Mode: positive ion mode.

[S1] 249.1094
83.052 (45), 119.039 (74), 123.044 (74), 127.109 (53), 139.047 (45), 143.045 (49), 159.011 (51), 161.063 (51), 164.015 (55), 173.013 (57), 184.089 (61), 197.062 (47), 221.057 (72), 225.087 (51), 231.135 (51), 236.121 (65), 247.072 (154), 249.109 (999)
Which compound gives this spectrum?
Tentative composition C12H18NaO4+. This scan alone may not settle the call. Elutes at 3.5 min.

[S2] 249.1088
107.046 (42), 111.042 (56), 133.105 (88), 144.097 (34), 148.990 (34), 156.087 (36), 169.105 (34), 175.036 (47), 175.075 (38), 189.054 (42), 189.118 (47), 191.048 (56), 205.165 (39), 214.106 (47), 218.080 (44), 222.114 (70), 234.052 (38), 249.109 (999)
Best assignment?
Tentative composition C12H18NaO4+. This scan alone may not settle the call. Elutes at 3.5 min.

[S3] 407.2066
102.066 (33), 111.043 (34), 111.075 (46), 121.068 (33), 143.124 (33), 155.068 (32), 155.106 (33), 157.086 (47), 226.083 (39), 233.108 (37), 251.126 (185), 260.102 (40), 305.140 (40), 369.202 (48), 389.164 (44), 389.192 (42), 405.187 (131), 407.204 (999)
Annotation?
Tentative composition C22H31O7+. Elutes at 3.5 min.

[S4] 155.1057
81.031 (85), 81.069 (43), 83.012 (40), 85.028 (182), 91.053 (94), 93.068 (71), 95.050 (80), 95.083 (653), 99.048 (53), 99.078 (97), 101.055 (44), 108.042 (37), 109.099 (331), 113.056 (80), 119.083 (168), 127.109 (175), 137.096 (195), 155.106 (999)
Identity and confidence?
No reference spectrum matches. No formula scored well. Losses from the precursor: H2O to 137.096, 2 H2O to 119.083. Small ions: 85.028 C4H5O2+, 83.012 C4H3O2+. Elutes at 3.5 min.

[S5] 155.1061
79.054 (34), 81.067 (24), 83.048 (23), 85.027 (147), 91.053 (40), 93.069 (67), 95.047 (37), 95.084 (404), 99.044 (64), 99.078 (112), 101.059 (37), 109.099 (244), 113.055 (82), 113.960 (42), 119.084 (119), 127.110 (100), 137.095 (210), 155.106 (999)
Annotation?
Tentative composition C9H15O2+. This scan alone may not settle the call. Elutes at 3.5 min.

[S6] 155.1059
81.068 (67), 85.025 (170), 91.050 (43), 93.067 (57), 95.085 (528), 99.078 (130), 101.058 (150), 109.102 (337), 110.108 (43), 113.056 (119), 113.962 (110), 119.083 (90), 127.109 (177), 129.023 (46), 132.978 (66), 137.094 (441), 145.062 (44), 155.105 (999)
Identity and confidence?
Ion formula C9H15O2+; adduct and structure open. This scan alone may not settle the call. Elutes at 3.5 min.

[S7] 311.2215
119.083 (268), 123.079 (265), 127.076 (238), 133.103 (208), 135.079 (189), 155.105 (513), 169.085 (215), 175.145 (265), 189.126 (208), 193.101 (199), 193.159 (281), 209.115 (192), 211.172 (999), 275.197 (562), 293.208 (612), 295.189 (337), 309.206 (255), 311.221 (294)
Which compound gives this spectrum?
Tentative composition C18H31O4+. Elutes at 3.5 min.

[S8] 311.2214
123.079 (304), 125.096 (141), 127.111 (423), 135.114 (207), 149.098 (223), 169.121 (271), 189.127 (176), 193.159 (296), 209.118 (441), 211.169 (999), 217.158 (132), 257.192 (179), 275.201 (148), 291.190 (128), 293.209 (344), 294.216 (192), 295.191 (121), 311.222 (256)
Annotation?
Ion formula C18H31O4+; adduct and structure open. This scan alone may not settle the call. Elutes at 3.6 min.

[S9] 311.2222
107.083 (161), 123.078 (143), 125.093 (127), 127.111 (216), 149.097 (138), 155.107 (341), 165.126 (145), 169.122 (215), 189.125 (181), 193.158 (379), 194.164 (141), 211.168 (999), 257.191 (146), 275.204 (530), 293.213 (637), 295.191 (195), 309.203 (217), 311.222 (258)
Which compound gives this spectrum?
Ion formula C18H31O4+; adduct and structure open. This scan alone may not settle the call. Elutes at 3.6 min.

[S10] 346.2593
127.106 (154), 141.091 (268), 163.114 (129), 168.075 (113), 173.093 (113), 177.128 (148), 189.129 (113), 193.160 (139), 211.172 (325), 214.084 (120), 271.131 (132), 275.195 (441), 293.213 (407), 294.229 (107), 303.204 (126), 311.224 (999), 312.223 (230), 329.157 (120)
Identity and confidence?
Tentative composition C18H36NO5+. This scan alone may not settle the call. Some main peaks are unassigned, so the spectrum may be mixed. Elutes at 3.6 min.

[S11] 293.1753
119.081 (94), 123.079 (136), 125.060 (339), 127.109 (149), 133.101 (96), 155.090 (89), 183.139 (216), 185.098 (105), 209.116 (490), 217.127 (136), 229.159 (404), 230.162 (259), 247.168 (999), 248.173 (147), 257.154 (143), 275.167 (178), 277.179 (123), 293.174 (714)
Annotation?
Ion formula C17H25O4+; adduct and structure open. Elutes at 3.6 min.

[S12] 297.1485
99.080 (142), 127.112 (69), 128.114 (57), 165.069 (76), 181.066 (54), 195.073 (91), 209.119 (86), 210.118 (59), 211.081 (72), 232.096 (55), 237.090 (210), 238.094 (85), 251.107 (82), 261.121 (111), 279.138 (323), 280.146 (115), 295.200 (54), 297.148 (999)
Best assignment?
Ion C19H21O3+, likely [M+H]+ of C19H20O3; structure open. Elutes at 3.7 min.

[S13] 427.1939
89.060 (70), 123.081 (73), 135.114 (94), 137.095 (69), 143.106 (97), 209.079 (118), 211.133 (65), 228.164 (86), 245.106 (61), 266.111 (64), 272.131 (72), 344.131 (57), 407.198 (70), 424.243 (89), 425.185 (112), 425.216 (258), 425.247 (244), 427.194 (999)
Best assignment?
Tentative composition C19H32NaO9+. Another ion of the same compound would help confirm this. Elutes at 3.7 min.

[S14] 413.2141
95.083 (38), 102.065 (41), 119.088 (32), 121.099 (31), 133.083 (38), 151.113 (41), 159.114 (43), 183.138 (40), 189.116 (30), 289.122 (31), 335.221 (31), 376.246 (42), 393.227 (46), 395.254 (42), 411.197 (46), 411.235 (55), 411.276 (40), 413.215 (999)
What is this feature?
Ion formula C19H34NaO8+; adduct and structure open. Another ion of the same compound would help confirm this. Elutes at 3.7 min.

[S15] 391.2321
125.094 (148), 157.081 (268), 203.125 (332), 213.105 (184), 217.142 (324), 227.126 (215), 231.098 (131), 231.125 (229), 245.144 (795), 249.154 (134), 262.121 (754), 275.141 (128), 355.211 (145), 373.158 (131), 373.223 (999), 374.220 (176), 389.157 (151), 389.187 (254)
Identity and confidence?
Tentative composition C19H35O8+. Elutes at 3.7 min.

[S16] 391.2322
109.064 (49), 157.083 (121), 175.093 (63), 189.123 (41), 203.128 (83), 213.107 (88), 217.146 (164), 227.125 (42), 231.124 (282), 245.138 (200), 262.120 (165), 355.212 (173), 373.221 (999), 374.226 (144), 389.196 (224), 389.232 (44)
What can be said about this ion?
Tentative composition C19H35O8+. This scan alone may not settle the call. Estimated probability 0.75. Elutes at 3.7 min.
Ranked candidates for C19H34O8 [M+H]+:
CCC(CC(C)C(=O)OCC(O)COC(=O)CCCCCCO)C(=O)OC, p=0.13
none of these, p=0.87

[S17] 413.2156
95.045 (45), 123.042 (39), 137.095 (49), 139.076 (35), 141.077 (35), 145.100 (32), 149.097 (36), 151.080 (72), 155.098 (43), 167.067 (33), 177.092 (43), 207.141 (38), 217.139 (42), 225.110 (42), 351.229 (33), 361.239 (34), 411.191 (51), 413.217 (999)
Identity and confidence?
Tentative composition C21H33O8+. This scan alone may not settle the call. Elutes at 3.7 min.

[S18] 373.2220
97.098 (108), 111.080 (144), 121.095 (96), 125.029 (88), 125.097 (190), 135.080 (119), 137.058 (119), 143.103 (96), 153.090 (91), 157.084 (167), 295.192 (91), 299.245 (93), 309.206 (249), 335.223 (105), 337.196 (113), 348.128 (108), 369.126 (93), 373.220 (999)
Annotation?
Tentative composition C19H33O7+. This scan alone may not settle the call. Elutes at 3.7 min.

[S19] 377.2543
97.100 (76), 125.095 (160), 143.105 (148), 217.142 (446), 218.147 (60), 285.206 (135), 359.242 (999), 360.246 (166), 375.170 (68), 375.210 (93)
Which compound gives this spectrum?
Tentative composition C19H37O7+. This scan alone may not settle the call. Estimated probability 0.82. Elutes at 3.8 min.
Ranked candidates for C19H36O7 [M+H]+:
CCCC(CCC)(OCC(O)COC(CCC)(CCC)C(=O)O)C(=O)O, p=0.05
CC(C)(CCCCOCCCCC(C)(C)C(=O)OCC(O)CO)C(=O)O (in silico), p=0.04
CCCC(CCC)(OCC(CO)OC(CCC)(CCC)C(=O)O)C(=O)O, p=0.03
none of these, p=0.88

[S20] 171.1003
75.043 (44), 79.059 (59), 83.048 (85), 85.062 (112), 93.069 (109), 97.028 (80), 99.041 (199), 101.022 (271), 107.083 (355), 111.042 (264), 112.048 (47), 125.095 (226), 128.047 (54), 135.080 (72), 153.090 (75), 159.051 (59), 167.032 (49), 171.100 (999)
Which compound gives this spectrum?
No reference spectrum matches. No formula scored well. Losses from the precursor: H2O to 153.090, 2 H2O to 135.080, CH2O2 to 125.095, CH2O2 + H2O to 107.083. Small ions: 97.028 C5H5O2+, 75.043 C3H7O2+. Elutes at 3.8 min.

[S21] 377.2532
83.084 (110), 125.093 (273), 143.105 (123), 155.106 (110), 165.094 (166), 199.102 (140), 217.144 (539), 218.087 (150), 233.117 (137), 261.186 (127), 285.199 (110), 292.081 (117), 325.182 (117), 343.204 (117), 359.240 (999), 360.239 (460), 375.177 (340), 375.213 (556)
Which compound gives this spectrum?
Tentative composition C19H37O7+. Some main peaks are unassigned, so the spectrum may be mixed. Elutes at 3.8 min.

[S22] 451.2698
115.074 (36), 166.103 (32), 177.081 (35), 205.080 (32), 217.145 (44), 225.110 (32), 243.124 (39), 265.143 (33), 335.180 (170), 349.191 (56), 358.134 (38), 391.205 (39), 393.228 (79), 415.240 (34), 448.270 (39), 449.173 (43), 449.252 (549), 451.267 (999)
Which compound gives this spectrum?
Tentative composition C25H39O7+. This scan alone may not settle the call. Elutes at 3.8 min.

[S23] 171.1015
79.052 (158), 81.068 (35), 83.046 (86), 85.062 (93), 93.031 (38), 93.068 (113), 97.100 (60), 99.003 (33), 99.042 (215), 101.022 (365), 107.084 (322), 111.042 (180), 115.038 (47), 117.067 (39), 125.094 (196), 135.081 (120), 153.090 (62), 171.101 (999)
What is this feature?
Ion formula C9H15O3+; adduct and structure open. This scan alone may not settle the call. Elutes at 3.8 min.

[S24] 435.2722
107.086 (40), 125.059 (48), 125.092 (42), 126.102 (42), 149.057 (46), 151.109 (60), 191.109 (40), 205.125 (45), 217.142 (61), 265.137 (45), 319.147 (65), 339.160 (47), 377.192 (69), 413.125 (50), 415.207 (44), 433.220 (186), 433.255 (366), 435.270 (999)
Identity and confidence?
Tentative composition C23H40NaO6+. This scan alone may not settle the call. Elutes at 3.9 min.

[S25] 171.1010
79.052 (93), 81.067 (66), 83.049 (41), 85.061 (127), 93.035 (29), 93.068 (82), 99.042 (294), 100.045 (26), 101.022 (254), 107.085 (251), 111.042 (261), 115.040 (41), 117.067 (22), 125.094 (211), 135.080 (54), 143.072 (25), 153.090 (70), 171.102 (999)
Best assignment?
Tentative composition C9H15O3+. This scan alone may not settle the call. Elutes at 3.9 min.
